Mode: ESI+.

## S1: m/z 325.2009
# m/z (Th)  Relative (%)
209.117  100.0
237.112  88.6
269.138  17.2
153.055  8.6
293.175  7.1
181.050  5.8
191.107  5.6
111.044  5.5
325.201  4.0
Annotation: Precursor loses C4H8 to 269.138. C18H29O5+; most likely C18H28O5 as [M+H]+. No structure assigned. RT = 10.1 min

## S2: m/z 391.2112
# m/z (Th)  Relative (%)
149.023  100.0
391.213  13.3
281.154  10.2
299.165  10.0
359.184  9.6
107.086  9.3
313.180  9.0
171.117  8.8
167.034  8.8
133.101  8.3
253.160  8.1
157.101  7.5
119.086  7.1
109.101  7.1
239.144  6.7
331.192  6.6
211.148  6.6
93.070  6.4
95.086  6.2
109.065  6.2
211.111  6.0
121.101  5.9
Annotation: C22H31O6+; most likely C22H30O6 as [M+H]+. No structure assigned. RT = 10.1 min

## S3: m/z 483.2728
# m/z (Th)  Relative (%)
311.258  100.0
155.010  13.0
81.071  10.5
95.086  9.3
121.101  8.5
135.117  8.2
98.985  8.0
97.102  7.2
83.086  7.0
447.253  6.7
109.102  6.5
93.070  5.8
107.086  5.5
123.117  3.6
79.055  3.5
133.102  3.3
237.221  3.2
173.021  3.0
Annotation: C22H44O9P+; most likely C22H43O9P as [M+H]+. No structure assigned. Class: Glycerophospholipids. RT = 10.1 min

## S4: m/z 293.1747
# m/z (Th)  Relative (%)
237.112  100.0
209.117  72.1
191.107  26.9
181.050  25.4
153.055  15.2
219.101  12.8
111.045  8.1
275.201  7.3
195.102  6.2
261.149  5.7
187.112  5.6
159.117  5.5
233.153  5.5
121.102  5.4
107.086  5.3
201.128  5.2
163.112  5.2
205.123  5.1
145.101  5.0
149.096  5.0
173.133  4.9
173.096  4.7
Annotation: Precursor loses C4H8 to 237.112. C17H25O4+; most likely C17H24O4 as [M+H]+. No structure assigned. RT = 10.2 min

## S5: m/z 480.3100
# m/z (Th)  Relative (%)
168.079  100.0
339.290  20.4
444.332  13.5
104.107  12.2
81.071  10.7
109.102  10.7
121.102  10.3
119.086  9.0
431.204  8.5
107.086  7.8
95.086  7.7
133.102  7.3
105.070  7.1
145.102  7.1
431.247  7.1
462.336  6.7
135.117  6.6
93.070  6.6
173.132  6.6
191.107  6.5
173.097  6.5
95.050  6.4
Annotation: Tentatively the lipid LPE 18:1 (C23H46NO7P, [M+H]+). RT = 10.2 min

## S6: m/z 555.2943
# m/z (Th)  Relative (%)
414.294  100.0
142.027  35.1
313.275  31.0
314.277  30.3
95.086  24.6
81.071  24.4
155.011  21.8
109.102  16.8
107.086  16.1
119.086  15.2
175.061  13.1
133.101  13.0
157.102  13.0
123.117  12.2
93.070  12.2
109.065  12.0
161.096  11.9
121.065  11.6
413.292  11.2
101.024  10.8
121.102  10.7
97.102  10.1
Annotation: Ion formula probably C25H48O11P+. A better scan would help confirm this. RT = 10.3 min

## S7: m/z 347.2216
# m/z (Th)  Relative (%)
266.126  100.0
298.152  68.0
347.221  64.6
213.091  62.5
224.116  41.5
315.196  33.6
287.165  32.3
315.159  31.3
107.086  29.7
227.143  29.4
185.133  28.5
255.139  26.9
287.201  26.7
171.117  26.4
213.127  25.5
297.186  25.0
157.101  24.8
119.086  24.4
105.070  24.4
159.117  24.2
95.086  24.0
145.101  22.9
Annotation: Precursor loses CH4O to 315.196, C2H4O2 to 287.201. The ion is C21H31O4+. RT = 10.3 min

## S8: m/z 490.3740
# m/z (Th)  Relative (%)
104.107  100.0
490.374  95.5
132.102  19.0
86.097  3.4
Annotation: [M+H]+ of C26H51NO7; probably LDGCC 16:0, CCCCCCCCCCCCCCCC(=O)OCC(O)COC(OCC[N+](C)(C)C)C(=O)[O-] or a near isomer. RT = 10.3 min.
Ranked candidates for C26H51NO7 [M+H]+: LDGCC 16:0, CCCCCCCCCCCCCCCC(=O)OCC(O)COC(OCC[N+](C)(C)C)C(=O)[O-] (0.84) | not listed (0.16)

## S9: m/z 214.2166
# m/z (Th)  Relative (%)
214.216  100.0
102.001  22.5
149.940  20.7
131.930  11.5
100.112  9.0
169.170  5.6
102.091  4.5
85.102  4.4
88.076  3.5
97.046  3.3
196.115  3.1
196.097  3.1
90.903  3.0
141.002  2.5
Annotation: Ion formula probably C13H28NO+. RT = 10.3 min

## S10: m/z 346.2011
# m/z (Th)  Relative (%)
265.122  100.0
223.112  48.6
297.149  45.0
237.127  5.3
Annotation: C20H28NO4+; most likely C20H24O4 as [M+NH4]+. No structure assigned. RT = 10.3 min

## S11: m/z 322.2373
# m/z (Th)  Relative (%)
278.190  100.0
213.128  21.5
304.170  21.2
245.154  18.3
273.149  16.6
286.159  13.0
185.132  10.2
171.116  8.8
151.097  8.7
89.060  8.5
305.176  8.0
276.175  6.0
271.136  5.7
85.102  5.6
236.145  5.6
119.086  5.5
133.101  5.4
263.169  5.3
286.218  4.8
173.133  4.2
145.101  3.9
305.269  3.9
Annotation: C19H32NO3+; most likely C19H28O3 as [M+NH4]+. No structure assigned. Much of the strong signal is not assigned to this ion. RT = 10.4 min

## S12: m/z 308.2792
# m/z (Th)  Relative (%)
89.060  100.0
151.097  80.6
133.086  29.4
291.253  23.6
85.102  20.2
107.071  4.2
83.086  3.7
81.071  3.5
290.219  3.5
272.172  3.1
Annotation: Precursor loses NH3 to 291.253. Tentatively 2-[2-(2-decoxyethoxy)ethoxy]ethanol, CCCCCCCCCCOCCOCCOCCO or a related isomer (C16H34O4, [M+NH4]+). RT = 10.4 min.
Ranked candidates for C16H34O4 [M+NH4]+: 2-[2-(2-decoxyethoxy)ethoxy]ethanol, CCCCCCCCCCOCCOCCOCCO (0.56) | 2-[2-[2-(8-methylnonoxy)ethoxy]ethoxy]ethanol, CC(C)CCCCCCCOCCOCCOCCO (0.11) | not listed (0.33)

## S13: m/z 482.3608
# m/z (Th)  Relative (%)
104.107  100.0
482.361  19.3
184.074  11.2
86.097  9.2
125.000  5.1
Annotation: Likely the lipid LPC O-16:0 (C24H52NO6P, [M+H]+). RT = 10.4 min

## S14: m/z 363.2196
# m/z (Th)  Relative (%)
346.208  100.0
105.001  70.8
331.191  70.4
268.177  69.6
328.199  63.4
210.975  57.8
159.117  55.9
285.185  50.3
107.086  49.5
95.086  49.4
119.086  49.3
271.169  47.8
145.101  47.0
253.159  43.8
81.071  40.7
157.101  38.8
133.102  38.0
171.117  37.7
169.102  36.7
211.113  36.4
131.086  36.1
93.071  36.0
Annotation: C18H35O5S+; most likely C18H34O5S as [M+H]+. No structure assigned. Class: Carboxylic acids and derivatives. A better scan would help confirm this. RT = 10.4 min.
Ranked candidates for C18H34O5S [M+H]+: CCCCCCCCCCCCOC(=O)CCS(=O)CCC(=O)O (in silico) (0.11) | not listed (0.89)

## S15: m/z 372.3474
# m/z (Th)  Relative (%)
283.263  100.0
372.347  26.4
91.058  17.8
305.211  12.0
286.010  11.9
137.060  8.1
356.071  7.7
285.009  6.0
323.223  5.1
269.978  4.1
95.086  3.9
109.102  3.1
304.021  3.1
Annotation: Tentatively 2-hexadecanoyloxyethyl-(2-hydroxyethyl)-dimethylazanium, CCCCCCCCCCCCCCCC(=O)OCC[N+](C)(C)CCO or a related isomer (C22H46NO3, [M]+). A better scan would help confirm this. RT = 10.5 min.
Ranked candidates for C22H46NO3 [M]+: 2-hexadecanoyloxyethyl-(2-hydroxyethyl)-dimethylazanium, CCCCCCCCCCCCCCCC(=O)OCC[N+](C)(C)CCO (0.68) | not listed (0.32)

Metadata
Source given for the study: environmental samples
Acquired on: Q Exactive
Preparation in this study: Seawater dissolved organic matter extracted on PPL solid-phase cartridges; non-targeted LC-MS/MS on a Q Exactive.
Extract: PPL solid-phase extraction
Setting: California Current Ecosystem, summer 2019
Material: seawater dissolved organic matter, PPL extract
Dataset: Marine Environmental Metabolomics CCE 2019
